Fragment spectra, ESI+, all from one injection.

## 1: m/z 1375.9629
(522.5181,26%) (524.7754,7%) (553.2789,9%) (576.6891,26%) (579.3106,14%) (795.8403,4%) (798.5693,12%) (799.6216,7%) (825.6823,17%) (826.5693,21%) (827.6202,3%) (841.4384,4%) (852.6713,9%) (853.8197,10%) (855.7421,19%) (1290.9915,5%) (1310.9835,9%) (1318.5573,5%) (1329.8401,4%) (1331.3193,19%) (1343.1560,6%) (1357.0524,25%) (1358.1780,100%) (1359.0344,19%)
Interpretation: Best ion formula, uncertain: C75H141O17P2+. This ion alone may not settle the call. It comes off at 1503 s.

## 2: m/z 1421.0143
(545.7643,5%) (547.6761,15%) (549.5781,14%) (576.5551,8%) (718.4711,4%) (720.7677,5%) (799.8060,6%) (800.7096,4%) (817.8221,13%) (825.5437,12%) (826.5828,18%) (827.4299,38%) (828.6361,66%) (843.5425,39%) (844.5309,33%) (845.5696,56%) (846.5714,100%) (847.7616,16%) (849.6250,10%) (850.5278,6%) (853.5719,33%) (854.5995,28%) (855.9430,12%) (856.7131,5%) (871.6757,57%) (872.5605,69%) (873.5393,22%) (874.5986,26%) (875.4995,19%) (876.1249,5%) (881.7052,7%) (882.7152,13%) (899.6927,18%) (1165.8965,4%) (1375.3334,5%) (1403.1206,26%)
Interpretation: Best ion formula, uncertain: C77H146NO17P2+. The selected precursor is its M+2 isotope peak. It comes off at 1505 s.

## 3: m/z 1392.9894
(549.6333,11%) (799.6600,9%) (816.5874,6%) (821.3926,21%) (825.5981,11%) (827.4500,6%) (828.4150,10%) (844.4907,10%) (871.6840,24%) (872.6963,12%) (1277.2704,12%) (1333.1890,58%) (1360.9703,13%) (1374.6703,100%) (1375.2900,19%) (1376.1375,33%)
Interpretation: Best ion formula, uncertain: C75H144NO17P2+. This scan alone may not settle the call. It comes off at 1505 s.

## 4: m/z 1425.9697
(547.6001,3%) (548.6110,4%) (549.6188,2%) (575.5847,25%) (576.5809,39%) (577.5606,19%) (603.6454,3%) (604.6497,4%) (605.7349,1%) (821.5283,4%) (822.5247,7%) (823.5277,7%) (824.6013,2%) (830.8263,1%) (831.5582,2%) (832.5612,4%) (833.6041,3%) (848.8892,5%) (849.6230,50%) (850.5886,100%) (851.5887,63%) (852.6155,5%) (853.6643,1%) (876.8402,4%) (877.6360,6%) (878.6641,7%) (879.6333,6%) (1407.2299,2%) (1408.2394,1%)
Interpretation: Best ion formula, uncertain: C77H144NaO17P2+. This scan alone may not settle the call. Some main peaks are unassigned, so the spectrum may be mixed. It comes off at 1510 s.

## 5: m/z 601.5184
(91.0541,9%)(C7H7+) (93.0697,26%)(C7H9+) (95.0853,100%)(C7H11+) (97.0647,5%)(C6H9O+) (97.1010,31%)(C7H13+) (99.0803,3%) (105.0698,8%)(C8H9+) (107.0855,25%)(C8H11+) (109.1012,59%)(C8H13+) (111.0804,5%)(C7H11O+) (111.1168,13%)(C8H15+) (113.0960,8%)(C7H13O+) (119.0856,11%)(C9H11+) (121.1012,44%)(C9H13+) (123.1169,27%)(C9H15+) (133.1013,14%)(C10H13+) (135.1170,40%)(C10H15+) (137.1326,18%)(C10H17+) (139.1119,6%)(C9H15O+) (147.1170,11%)(C11H15+) (149.1326,24%)(C11H17+) (151.1481,9%)(C11H19+) (153.1274,5%)(C10H17O+) (161.1327,11%)(C12H17+) (163.1483,14%)(C12H19+) (165.1639,6%)(C12H21+) (175.1484,9%)(C13H19+) (177.1644,5%)(C13H21+) (189.1641,3%) (245.2270,8%)(C18H29+) (247.2428,9%)(C18H31+) (250.2532,6%) (251.2565,3%) (263.2374,13%)(C18H31O+) (265.2530,21%)(C18H33O+) (601.5196,71%)(C39H69O4+ precursor)
Interpretation: C39H69O4+; most likely C39H70O5 as [M+H-H2O]+. No structure assigned. It comes off at 1510 s.

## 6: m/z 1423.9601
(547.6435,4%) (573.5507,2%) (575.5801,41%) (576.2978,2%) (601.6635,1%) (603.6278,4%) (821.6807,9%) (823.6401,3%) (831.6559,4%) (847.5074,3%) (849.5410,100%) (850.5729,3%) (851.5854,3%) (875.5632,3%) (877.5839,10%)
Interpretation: Best ion formula, uncertain: C77H142NaO17P2+. This scan alone may not settle the call. Some main peaks are unassigned, so the spectrum may be mixed. It comes off at 1512 s.

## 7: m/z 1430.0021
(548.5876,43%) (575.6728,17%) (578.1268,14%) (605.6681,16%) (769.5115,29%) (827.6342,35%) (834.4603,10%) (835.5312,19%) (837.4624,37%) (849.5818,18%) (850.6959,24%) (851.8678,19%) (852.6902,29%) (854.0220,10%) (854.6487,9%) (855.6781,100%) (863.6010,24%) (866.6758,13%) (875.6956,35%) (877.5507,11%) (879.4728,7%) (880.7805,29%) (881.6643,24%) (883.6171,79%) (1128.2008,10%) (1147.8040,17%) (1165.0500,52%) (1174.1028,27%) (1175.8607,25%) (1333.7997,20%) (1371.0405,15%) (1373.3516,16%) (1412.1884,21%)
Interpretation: Best ion formula, uncertain: C79H147O17P2+. This ion alone may not settle the call. It comes off at 1514 s.

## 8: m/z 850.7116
(95.0853,8%)(C7H11+) (97.1012,3%) (101.0596,17%)(C5H9O2+) (109.1010,5%)(C8H13+) (111.0440,32%)(C6H7O2+) (111.0801,2%) (111.1166,2%) (121.1011,8%)(C9H13+) (123.1169,4%)(C9H15+) (129.0547,20%)(C6H9O3+) (135.1170,7%)(C10H15+) (137.1328,3%) (149.1328,4%)(C11H17+) (184.0732,3%) (185.0809,15%)(C9H13O4+) (203.0910,3%) (219.2108,5%)(C16H27+) (237.2213,6%)(C16H29O+) (247.2422,2%) (263.2375,2%) (265.2529,7%)(C18H33O+) (274.9695,6%) (311.2593,3%) (313.2736,2%) (339.2899,10%)(C21H39O3+) (439.3055,7%)(C25H43O6+) (441.3212,3%) (465.3245,2%) (467.3369,9%)(C27H47O6+) (551.4295,13%)(C33H59O6+) (553.4459,6%)(C33H61O6+) (575.5038,100%)(C37H67O4+) (576.5077,3%) (577.4408,4%) (579.4618,14%)(C35H63O6+) (703.5493,2%)
Interpretation: Best ion formula, uncertain: C51H96NO8+. It comes off at 1523 s.

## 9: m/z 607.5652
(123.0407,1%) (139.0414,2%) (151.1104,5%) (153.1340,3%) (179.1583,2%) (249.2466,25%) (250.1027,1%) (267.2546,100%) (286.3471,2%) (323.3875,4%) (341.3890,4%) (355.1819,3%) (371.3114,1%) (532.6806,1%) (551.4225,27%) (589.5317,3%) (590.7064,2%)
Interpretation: Composition C39H75O4+; not identified further. This scan alone may not settle the call. It comes off at 1528 s.

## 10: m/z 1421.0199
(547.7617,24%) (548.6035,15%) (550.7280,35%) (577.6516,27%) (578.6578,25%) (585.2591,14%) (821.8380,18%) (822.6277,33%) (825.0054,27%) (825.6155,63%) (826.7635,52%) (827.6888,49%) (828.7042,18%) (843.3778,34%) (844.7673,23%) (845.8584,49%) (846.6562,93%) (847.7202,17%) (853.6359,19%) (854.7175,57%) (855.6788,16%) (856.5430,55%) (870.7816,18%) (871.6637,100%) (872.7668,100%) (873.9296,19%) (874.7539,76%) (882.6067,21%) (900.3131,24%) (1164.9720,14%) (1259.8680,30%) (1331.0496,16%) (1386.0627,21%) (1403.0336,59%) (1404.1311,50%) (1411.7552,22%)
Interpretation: Best ion formula, uncertain: C77H148NO17P2+. This ion alone may not settle the call. Some main peaks are unassigned, so the spectrum may be mixed. It comes off at 1529 s.

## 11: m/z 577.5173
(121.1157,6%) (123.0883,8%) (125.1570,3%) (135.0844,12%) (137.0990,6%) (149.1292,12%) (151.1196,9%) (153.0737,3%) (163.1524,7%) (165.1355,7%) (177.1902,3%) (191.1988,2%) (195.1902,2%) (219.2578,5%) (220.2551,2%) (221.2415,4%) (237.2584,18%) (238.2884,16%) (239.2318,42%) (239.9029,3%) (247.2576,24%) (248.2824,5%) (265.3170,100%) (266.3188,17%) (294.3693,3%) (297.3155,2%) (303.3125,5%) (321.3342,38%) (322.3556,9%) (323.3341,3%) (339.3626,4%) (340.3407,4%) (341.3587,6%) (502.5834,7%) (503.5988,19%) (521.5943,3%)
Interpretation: Composition C37H69O4+; not identified further. This scan alone may not settle the call. Some main peaks are unassigned, so the spectrum may be mixed. It comes off at 1529 s.

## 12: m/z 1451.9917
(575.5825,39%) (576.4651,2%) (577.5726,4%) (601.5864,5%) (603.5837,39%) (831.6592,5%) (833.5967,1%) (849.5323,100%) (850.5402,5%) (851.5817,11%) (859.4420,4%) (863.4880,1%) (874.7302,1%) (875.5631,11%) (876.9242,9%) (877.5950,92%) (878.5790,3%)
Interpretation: Best ion formula, uncertain: C79H146NaO17P2+. This scan alone may not settle the call. Some main peaks are unassigned, so the spectrum may be mixed. It comes off at 1534 s.

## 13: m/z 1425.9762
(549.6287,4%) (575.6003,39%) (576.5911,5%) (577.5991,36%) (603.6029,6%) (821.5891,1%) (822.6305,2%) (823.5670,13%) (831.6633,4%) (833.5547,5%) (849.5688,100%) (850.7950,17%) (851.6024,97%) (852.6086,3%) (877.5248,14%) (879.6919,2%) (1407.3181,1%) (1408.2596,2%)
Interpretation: Best ion formula, uncertain: C77H144NaO17P2+. This scan alone may not settle the call. Some main peaks are unassigned, so the spectrum may be mixed. It comes off at 1535 s.

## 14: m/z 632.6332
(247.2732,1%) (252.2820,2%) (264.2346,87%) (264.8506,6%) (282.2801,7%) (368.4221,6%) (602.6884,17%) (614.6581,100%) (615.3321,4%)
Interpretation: Composition C42H82NO2+; not identified further. This scan alone may not settle the call. Some main peaks are unassigned, so the spectrum may be mixed. It comes off at 1537 s.

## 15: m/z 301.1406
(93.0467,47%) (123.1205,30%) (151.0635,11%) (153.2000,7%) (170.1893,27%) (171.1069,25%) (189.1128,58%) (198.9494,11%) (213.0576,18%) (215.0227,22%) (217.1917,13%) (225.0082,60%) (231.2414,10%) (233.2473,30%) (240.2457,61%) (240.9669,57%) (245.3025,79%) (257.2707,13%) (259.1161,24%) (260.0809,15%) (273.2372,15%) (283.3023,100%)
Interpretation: Best ion formula, uncertain: C16H22NaO4+. This scan alone may not settle the call. It comes off at 1544 s.

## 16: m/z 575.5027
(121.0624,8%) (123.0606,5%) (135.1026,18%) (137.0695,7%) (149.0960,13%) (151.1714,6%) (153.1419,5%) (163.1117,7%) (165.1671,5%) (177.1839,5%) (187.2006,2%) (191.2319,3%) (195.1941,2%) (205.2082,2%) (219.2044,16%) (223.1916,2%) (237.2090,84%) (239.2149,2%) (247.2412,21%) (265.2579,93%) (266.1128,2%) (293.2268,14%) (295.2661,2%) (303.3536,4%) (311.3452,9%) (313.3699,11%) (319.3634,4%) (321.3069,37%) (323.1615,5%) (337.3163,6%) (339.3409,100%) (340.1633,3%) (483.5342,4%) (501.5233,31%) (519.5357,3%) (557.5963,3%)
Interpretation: Best ion formula, uncertain: C37H67O4+. Some main peaks are unassigned, so the spectrum may be mixed. It comes off at 1547 s.

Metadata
Source: Homo sapiens
Mass spectrometer: LTQ Orbitrap Velos
Sample metadata: material: cultured cells (lipid extract); method: positive ion mode lipidomics, LC-MS/MS; time: 72 h; dose: 30 uM; strain: Huh7 cell line
Study: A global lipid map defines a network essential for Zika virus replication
Tags: lipidomics, Zika virus
MassIVE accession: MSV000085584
